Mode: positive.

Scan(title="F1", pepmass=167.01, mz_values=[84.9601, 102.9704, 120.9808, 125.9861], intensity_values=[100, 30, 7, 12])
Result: Reads as calcium adduct ion (CaC3H8N2O2Na+). Retention 1452 s.

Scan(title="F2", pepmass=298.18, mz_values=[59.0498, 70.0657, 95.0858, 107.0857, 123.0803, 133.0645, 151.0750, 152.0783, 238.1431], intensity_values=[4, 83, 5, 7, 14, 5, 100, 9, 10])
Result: By mass alone: 123.0803 C8H11O+, 107.0857 C8H11+. No formula scored well. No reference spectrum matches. Retention 1454 s.

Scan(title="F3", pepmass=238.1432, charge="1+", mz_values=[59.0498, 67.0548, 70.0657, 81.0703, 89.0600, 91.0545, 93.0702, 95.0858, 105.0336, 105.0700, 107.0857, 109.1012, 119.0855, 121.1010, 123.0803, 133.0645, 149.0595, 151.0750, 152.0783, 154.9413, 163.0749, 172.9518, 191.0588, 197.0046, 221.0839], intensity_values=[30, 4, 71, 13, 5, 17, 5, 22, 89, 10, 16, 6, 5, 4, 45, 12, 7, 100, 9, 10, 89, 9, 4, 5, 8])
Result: By mass alone: 123.0803 C8H11O+, 119.0855 C9H11+, 109.1012 C8H13+, 107.0857 C8H11+, 105.0700 C8H9+, 95.0858 C7H11+, 93.0702 C7H9+, 91.0545 C7H7+, 89.0600 C4H9O2+. Commonly read as 91.0545 (benzyl or tropylium), though other structures fit. No formula scored well. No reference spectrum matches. Retention 1456 s.

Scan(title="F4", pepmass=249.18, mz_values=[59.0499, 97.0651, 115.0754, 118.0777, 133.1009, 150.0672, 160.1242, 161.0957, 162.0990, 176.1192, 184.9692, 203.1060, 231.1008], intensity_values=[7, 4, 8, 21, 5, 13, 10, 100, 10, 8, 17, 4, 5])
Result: By mass alone: 115.0754 C6H11O2+. No formula scored well. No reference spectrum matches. Retention 1465 s.

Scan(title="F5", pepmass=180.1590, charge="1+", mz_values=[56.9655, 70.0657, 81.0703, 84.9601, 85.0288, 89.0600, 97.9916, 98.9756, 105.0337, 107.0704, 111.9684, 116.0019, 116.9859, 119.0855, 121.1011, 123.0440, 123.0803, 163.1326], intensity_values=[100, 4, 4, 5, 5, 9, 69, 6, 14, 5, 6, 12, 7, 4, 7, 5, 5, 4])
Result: No formula scored well. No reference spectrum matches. Retention 1469 s.

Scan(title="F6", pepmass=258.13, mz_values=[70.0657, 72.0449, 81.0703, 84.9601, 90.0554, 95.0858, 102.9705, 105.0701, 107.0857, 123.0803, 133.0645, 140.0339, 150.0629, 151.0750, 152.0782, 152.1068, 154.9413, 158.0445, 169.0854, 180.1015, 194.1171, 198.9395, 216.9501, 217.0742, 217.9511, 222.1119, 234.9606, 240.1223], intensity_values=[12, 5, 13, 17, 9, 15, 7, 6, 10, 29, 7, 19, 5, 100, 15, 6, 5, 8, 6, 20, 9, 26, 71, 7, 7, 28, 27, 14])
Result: By mass alone: 107.0857 C8H11+, 105.0701 C8H9+, 95.0858 C7H11+. No formula scored well. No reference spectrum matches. Retention 1472 s.

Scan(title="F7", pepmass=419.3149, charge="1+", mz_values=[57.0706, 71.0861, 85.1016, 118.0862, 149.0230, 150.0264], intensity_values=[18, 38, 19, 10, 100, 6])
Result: By mass alone: 118.0862 C5H12NO2+, 85.1016 C6H13+. No formula scored well. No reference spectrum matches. Retention 1480 s.

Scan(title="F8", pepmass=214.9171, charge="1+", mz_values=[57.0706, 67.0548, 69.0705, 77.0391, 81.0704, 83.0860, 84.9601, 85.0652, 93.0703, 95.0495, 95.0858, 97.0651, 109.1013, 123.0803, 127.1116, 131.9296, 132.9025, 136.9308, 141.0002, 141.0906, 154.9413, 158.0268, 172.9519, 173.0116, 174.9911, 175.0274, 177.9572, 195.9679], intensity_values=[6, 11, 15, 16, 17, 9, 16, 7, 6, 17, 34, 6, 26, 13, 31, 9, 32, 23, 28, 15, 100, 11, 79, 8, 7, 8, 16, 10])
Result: No formula scored well. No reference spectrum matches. Retention 1481 s.

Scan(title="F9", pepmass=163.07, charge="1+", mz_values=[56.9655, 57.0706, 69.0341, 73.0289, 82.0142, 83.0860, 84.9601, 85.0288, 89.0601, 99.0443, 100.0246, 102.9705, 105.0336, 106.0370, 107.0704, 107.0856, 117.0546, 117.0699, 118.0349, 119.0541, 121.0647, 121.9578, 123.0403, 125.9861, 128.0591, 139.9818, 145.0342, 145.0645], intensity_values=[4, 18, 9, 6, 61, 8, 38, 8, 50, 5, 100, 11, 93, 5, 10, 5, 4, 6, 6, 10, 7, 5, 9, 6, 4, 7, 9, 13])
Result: By mass alone: 107.0704 C4H11O3+, 89.0601 C4H9O2+. Commonly read as 89.0601 (polyethylene glycol unit), though other structures fit. No formula scored well. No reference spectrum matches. Retention 1485 s.

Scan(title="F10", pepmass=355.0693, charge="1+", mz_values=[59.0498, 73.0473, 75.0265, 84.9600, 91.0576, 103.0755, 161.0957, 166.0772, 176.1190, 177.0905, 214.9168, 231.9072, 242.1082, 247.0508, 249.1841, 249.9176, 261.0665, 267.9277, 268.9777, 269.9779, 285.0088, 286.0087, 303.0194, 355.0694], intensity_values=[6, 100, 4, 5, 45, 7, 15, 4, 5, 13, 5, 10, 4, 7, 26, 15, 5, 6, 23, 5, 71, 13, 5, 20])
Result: Reads as siloxane background ion. Retention 1489 s.

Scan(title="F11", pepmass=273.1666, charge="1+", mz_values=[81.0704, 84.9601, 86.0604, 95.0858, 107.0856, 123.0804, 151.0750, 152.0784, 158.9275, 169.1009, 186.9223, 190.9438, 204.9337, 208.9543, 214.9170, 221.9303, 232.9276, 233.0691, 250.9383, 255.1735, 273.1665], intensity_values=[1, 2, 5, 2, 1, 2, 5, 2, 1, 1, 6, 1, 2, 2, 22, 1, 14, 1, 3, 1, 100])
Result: By mass alone: 169.1009 C13H13+, 95.0858 C7H11+. No formula scored well. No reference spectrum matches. Retention 1491 s.

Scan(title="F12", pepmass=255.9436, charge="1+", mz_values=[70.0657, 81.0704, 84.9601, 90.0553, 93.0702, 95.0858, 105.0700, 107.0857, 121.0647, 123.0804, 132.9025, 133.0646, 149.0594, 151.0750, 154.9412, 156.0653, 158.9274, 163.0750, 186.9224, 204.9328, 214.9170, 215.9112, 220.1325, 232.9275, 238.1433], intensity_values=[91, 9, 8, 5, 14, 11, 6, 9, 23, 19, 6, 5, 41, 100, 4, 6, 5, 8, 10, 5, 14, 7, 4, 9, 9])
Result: No formula scored well. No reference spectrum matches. Retention 1494 s.

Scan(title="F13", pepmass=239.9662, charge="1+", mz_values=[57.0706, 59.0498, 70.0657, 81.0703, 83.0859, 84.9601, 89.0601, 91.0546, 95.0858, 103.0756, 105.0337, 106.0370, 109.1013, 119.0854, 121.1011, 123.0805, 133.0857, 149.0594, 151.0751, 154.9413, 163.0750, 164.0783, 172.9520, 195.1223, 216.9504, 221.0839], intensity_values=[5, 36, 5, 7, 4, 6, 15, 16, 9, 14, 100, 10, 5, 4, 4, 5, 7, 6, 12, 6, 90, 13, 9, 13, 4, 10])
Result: No formula scored well. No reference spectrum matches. Retention 1497 s.

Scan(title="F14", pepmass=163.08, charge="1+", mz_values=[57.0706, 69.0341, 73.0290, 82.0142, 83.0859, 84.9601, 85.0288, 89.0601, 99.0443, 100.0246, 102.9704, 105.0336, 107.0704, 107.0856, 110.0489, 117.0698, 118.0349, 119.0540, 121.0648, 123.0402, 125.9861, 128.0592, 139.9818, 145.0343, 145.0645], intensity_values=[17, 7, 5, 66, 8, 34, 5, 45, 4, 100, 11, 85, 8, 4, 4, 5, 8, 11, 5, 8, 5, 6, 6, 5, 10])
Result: By mass alone: 89.0601 C4H9O2+. Commonly read as 89.0601 (polyethylene glycol unit), though other structures fit. No formula scored well. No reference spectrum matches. Retention 1505 s.

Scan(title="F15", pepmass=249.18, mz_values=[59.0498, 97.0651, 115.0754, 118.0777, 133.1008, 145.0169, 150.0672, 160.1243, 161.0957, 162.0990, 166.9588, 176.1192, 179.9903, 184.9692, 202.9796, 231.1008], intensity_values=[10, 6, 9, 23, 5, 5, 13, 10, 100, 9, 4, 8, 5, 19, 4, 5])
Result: By mass alone: 115.0754 C6H11O2+. No formula scored well. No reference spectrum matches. Retention 1506 s.

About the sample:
Source: Aspergillus wentii
Instrument: Q Exactive
Study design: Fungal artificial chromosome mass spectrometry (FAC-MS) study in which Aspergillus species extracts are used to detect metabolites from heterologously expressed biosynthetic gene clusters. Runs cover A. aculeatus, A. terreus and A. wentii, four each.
Data set: FAC-MS A terreus
